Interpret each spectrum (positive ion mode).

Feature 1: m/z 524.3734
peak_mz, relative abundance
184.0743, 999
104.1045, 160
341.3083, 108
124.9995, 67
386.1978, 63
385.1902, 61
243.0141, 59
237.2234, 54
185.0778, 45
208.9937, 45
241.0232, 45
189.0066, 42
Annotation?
Ion formula C26H55NO7P+; adduct and structure open. Class: Glycerophospholipids. A better scan would help confirm this. Confidence 0.97. Retention time: 7.5 min.
Peaks: 124.9995 C2H6O4P+; 184.0743 C12H10NO+; 341.3083 C24H39N+•

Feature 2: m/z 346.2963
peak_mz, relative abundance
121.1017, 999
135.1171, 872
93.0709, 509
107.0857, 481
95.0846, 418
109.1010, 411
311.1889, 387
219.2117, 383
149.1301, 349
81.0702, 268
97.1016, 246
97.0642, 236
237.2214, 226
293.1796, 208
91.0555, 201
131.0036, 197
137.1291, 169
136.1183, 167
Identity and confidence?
Low-mass fragments fit 135.1171 C10H15+, 109.1010 C8H13+, 107.0857 C8H11+, 97.1016 C7H13+, 95.0846 C7H11+, 81.0702 C6H9+. Retention time: 7.6 min.

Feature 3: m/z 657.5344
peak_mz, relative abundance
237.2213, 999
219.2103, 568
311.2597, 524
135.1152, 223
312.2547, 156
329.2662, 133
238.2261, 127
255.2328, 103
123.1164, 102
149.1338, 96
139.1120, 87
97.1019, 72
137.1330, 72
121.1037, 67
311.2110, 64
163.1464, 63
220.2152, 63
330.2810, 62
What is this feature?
Low-mass fragments fit 139.1120 C9H15O+, 123.1164 C9H15+. Retention time: 7.6 min.

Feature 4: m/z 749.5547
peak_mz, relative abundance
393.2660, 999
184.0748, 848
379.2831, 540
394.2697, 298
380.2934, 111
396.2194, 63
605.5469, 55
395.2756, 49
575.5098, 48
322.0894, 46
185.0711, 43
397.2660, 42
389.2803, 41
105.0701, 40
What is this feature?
Candidate ion formulas, none certain: C41H79N2NaO6P+ (89% of fragment height). Retention time: 8.3 min.

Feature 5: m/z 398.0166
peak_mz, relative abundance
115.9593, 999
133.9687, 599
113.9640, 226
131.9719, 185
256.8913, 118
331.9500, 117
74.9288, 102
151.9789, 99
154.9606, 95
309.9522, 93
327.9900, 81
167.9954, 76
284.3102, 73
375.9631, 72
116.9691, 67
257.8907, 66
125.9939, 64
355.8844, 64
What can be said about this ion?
Reads as inorganic or metal-containing ion. Confidence 0.65. Retention time: 13.9 min.

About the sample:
Organism: Mus musculus
Mass spectrometer: maXis
Study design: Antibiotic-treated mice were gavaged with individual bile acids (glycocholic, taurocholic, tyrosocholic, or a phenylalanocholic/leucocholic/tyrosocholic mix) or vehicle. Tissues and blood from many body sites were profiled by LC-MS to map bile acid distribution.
Treatment: gavage of phenylalanocholic, leucocholic and tyrosocholic acid mix
Background: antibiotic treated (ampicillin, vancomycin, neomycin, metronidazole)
Extract: methanol-water (7:3)
Method: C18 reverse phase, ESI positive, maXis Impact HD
Health: healthy
Material: gall bladder
Study: Antibiotic Mice All Tissue
Accession: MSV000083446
